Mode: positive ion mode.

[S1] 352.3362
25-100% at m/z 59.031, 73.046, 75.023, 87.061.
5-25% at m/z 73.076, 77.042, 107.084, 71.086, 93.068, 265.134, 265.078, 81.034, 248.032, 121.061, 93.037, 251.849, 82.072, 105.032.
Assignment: Fragments with one fitting formula: 107.084 C8H11+, 81.034 C5H5O+, 73.076 C3H9N2+, 71.086 C5H11+. Formula: undetermined. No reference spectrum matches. Retention 20.4 min.

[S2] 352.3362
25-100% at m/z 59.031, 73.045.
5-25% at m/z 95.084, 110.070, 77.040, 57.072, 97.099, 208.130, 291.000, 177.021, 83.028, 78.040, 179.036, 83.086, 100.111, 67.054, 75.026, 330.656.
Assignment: Fragments with one fitting formula: 110.070 C5H8N3+, 100.111 C6H14N+, 95.084 C7H11+, 83.086 C6H11+, 67.054 C5H7+. Formula: undetermined. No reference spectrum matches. Retention 20.4 min.

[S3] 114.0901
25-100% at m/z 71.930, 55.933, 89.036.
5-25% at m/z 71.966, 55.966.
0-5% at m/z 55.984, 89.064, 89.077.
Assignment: Best ion formula, uncertain: C6H12NO+. A better scan would help confirm this. Much of the strong signal is not assigned to this ion. Retention 20.4 min.

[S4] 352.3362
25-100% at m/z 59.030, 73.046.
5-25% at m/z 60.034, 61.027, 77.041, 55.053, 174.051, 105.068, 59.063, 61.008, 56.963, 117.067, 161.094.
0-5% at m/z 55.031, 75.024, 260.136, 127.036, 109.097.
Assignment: Fragments with one fitting formula: 105.068 C8H9+, 61.027 C2H5O2+, 55.053 C4H7+. Formula: undetermined. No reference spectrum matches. Retention 20.4 min.

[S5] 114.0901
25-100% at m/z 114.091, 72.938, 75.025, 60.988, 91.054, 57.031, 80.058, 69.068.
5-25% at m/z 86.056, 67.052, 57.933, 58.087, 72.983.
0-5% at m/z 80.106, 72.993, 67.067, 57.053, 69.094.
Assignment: Best ion formula, uncertain: C6H12NO+. Much of the strong signal is not assigned to this ion. Retention 20.4 min.

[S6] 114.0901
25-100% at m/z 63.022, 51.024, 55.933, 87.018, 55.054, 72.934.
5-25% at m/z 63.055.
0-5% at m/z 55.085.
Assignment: The ion is C6H12NO+. Much of the strong signal is not assigned to this ion. Retention 20.4 min.

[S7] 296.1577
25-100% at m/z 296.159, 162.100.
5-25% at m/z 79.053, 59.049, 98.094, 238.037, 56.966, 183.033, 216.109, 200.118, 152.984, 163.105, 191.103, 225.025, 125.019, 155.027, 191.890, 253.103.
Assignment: Best ion formula, uncertain: C14H22N3O4+. A better scan would help confirm this. Retention 20.5 min.
Possible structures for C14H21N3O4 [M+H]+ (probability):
Cc1cc2nc(N)n(CC(O)C(O)C(O)CO)c2cc1C (in silico) (0.16)
other (0.84)
Peak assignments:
59.049 C3H7O+
79.053 C6H7+
191.103 C10H13N3O+•
200.118 C12H14N3+ (loss of C2H8O4)
253.103 C11H15N3O4+•
296.159 precursor

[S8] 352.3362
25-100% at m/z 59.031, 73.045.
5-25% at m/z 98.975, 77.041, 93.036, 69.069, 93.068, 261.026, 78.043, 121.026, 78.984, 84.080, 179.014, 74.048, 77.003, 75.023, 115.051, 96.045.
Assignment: Fragments with one fitting formula: 96.045 C5H6NO+, 84.080 C5H10N+, 69.069 C5H9+. Formula: undetermined. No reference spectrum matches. Retention 20.5 min.

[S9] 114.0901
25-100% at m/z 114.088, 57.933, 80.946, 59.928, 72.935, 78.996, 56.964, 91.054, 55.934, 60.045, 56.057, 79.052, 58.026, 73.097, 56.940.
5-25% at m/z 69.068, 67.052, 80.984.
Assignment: Precursor loses H2O + NH3 to 79.052, CH3NO to 69.068. Formula: undetermined. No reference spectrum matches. Retention 20.5 min.

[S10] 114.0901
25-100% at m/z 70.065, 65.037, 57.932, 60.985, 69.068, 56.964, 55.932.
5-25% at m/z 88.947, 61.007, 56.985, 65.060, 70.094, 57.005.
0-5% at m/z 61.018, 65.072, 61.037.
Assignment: Ion C6H12NO+, likely [M+H]+ of C6H11NO; structure open. Much of the strong signal is not assigned to this ion. Retention 20.5 min.

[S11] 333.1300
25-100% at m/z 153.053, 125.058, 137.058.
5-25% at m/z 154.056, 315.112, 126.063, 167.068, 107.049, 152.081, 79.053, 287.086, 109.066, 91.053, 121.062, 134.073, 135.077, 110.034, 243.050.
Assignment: Ion C18H21O6+, likely [M+H]+ of C18H20O6; structure open. Retention 20.6 min.
Possible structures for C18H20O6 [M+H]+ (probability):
5,7,4'-Tri-O-methylcatechin, COc1cc(OC)c2c(c1)OC(c1ccc(OC)c(O)c1)C(O)C2 (0.15)
COc1cc(C2Oc3cc(O)cc(OC)c3CC2OC)ccc1O (0.04)
other (0.81)
Peak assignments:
79.053 C6H7+
91.053 C7H7+
107.049 C7H7O+
125.058 C7H9O2+
137.058 C8H9O2+
152.081 C9H12O2+•
153.053 C8H9O3+
167.068 C9H11O3+

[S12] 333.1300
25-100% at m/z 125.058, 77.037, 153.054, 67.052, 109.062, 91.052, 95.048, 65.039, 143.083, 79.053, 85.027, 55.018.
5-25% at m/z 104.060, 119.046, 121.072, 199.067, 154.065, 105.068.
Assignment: Ion C18H21O6+, likely [M+H]+ of C18H20O6; structure open. Retention 20.6 min.

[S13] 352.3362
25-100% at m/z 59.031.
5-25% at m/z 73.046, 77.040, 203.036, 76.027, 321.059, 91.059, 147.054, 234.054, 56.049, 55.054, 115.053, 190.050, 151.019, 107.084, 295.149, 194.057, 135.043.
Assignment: Fragments with one fitting formula: 115.053 C9H7+, 56.049 C3H6N+, 55.054 C4H7+. Formula: undetermined. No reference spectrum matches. Retention 20.6 min.

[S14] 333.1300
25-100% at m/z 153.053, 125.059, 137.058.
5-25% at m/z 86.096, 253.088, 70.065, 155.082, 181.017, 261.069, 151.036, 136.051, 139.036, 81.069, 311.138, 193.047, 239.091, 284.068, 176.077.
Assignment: Fragments with one fitting formula: 125.059 C7H9O2+, 86.096 C5H12N+, 81.069 C6H9+, 70.065 C4H8N+. Formula: undetermined. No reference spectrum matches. Retention 20.6 min.

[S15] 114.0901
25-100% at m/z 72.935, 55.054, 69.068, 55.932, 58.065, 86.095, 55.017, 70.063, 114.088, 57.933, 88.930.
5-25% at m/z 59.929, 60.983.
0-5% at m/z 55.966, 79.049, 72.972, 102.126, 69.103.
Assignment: Ion C6H12NO+, likely [M+H]+ of C6H11NO; structure open. Much of the strong signal is not assigned to this ion. Retention 20.7 min.

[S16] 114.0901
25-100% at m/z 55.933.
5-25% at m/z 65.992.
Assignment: Best ion formula, uncertain: C6H12NO+. Much of the strong signal is not assigned to this ion. Retention 20.7 min.

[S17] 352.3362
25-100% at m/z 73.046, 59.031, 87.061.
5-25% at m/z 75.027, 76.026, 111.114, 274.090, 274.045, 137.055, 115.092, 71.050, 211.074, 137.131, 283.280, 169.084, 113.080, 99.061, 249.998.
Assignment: Fragments with one fitting formula: 113.080 C4H9N4+. Formula: undetermined. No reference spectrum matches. Retention 20.7 min.

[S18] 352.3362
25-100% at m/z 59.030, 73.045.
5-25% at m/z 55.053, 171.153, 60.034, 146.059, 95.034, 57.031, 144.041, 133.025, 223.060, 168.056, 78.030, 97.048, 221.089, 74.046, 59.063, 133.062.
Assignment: Fragments with one fitting formula: 95.034 C3H3N4+, 55.053 C4H7+. Formula: undetermined. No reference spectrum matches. Retention 20.7 min.

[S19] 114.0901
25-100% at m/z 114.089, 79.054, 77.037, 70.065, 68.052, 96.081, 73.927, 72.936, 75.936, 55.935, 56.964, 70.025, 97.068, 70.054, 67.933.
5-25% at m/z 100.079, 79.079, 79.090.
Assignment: Ion C6H12NO+, likely [M+H]+ of C6H11NO; structure open. Much of the strong signal is not assigned to this ion. Retention 20.7 min.

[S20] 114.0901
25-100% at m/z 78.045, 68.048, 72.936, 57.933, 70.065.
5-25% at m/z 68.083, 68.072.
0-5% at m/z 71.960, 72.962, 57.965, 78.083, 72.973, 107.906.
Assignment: Ion C6H12NO+, likely [M+H]+ of C6H11NO; structure open. Much of the strong signal is not assigned to this ion. Retention 20.7 min.

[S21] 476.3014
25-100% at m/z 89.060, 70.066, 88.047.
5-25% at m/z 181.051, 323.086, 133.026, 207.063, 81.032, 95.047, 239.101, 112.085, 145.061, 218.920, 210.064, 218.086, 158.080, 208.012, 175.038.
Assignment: Best ion formula, uncertain: C20H46NO11+. A better scan would help confirm this. Much of the strong signal is not assigned to this ion. Retention 20.8 min.

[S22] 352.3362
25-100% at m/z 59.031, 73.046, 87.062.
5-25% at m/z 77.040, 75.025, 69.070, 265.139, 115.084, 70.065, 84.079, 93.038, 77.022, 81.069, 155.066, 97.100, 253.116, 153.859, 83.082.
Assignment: Fragments with one fitting formula: 97.100 C7H13+, 84.079 C5H10N+, 81.069 C6H9+, 77.022 C2H5O3+, 70.065 C4H8N+, 69.070 C5H9+. Formula: undetermined. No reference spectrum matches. Retention 20.8 min.

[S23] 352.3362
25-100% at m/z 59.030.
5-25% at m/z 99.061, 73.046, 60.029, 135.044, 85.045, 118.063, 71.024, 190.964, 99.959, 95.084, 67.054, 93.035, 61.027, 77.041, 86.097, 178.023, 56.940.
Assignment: Fragments with one fitting formula: 95.084 C7H11+, 71.024 C2H3N2O+, 67.054 C5H7+, 61.027 C2H5O2+. Formula: undetermined. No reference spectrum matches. Retention 20.8 min.

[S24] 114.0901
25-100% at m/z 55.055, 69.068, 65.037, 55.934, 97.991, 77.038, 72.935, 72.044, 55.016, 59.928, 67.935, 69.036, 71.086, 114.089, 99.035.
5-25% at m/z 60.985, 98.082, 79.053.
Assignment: Ion C6H12NO+, likely [M+H]+ of C6H11NO; structure open. Much of the strong signal is not assigned to this ion. Retention 20.8 min.

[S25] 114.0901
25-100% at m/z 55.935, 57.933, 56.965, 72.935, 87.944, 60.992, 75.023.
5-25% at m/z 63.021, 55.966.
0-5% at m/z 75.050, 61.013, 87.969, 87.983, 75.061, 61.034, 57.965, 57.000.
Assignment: Likely inorganic or metal-containing ion. Retention 20.8 min.

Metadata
Species: Brachypodium distachyon
MS platform: 6520 Quadrupole Time-of-Flight LC/MS
Strain: Bd21 and SBW25
Material: plant growth solution
Dataset: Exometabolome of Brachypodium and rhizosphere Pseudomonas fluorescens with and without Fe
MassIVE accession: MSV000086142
